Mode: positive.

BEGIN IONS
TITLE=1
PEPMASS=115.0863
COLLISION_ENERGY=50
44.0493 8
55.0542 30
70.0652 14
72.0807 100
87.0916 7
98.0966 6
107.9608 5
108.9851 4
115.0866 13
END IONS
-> Ion C5H11N2O+, likely [M+H]+ of C5H10N2O; structure open. The spectrum may be mixed. Retention time: 655 s.
Assigned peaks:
m/z 44.0493 C2H6N+ (C3H5NO lost)
m/z 55.0542 C4H7+ (CH4N2O lost)
m/z 70.0652 C4H8N+ (CH3NO lost)
m/z 72.0807 C4H10N+ (HNCO lost)
m/z 87.0916 C4H11N2+ (CO lost)
m/z 115.0866 C5H11N2O+ precursor

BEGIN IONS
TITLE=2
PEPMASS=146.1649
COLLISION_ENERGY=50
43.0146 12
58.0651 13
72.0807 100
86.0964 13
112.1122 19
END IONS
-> Likely spermidine, NCCCCNCCCN or a close isomer (C7H19N3, [M+H]+). Likely class: Organonitrogen compounds. The spectrum may be mixed. Retention time: 655 s.
Possible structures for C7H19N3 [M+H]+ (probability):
0.48 spermidine, NCCCCNCCCN
0.52 none of these
Assigned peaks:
m/z 58.0651 C3H8N+ (C4H12N2 lost)
m/z 72.0807 C4H10N+ (C3H10N2 lost)
m/z 86.0964 C5H12N+ (C2H8N2 lost)

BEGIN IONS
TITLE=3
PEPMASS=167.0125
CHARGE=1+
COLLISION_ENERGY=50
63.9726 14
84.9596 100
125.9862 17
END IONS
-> Likely inorganic or metal-containing ion. This scan alone may not settle the call. Retention time: 655 s.

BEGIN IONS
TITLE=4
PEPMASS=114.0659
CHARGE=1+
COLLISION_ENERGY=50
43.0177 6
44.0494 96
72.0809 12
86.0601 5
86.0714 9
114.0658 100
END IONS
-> Likely Creatinine, CN1CC(=O)NC1=N (C4H7N3O, [M+H]+). Likely class: Carboxylic acids and derivatives. Retention time: 655 s.
Possible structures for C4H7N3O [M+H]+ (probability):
0.87 Creatinine, CN1CC(=O)NC1=N
0.13 none of these
Assigned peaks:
m/z 43.0177 C2H3O+ (C2H5N3 lost)
m/z 44.0494 C2H6N+ (C2H2N2O lost)
m/z 86.0714 C3H8N3+ (CO lost)
m/z 114.0658 C4H8N3O+ precursor

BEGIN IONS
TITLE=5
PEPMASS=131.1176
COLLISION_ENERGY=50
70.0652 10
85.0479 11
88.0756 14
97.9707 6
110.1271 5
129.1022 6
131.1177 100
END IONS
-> Ion formula probably C6H15N2O+. Possibly formed in the source. Retention time: 654 s.

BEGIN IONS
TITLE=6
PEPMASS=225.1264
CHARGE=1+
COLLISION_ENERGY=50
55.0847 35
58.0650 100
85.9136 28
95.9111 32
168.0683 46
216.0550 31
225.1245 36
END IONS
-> The ion is C8H21N2O3S+. This scan alone may not settle the call. Retention time: 654 s.
Possible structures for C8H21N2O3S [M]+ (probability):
0.30 3-aminopropyl-dimethyl-(3-sulfopropyl)azanium, C[N+](C)(CCCN)CCCS(=O)(=O)O
0.70 none of these
Assigned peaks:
m/z 58.0650 C3H8N+
m/z 168.0683 C5H14NO3S+ (C3H7N lost)
m/z 225.1245 C8H21N2O3S+ precursor

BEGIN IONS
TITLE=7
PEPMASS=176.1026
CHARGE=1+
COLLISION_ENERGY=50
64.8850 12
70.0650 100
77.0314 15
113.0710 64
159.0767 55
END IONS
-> Likely Citrulline, NC(=O)NCCCC(N)C(=O)O (C6H13N3O3, [M+H]+). Likely class: Carboxylic acids and derivatives. Retention time: 655 s.
Possible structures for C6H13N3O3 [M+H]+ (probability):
0.80 Citrulline, NC(=O)NCCCC(N)C(=O)O
0.20 none of these
Assigned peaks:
m/z 70.0650 C4H8N+
m/z 113.0710 C5H9N2O+ (CH5NO2 lost)
m/z 159.0767 C6H11N2O3+ (NH3 lost)

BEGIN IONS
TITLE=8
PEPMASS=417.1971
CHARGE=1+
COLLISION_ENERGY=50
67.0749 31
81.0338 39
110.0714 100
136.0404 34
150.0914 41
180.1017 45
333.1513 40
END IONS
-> Ion C17H29N4O8+, likely [M+H]+ of C17H28N4O8; structure open. Likely class: Carboxylic acids and derivatives. This scan alone may not settle the call. Retention time: 654 s.
Possible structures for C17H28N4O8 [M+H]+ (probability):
0.07 CC(C)C(NCC1(O)OCC(O)C(O)C1O)C(=O)NC(Cc1cnc[nH]1)C(=O)O
0.06 CC(C)C(NCC(=O)C(O)C(O)C(O)CO)C(=O)NC(Cc1cnc[nH]1)C(=O)O (in silico)
0.05 CC(C)C(NCC1(O)OC(CO)C(O)C1O)C(=O)NC(Cc1cnc[nH]1)C(=O)O
0.82 none of these
Assigned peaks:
m/z 81.0338 C5H5O+
m/z 110.0714 C5H8N3+
m/z 150.0914 C9H12NO+
m/z 180.1017 C10H14NO2+

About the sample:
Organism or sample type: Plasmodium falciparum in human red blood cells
Acquired on: Thermo Orbitrap Exploris 240
Sample: time: 8 h; health: infected; treatment: vehicle (DMSO); strain: PfD7-GFP; material: red blood cells; chromatography: HILIC; Atlantis Premier BEH Z-HILIC (100 x 2.1mm, 1.7um)
Data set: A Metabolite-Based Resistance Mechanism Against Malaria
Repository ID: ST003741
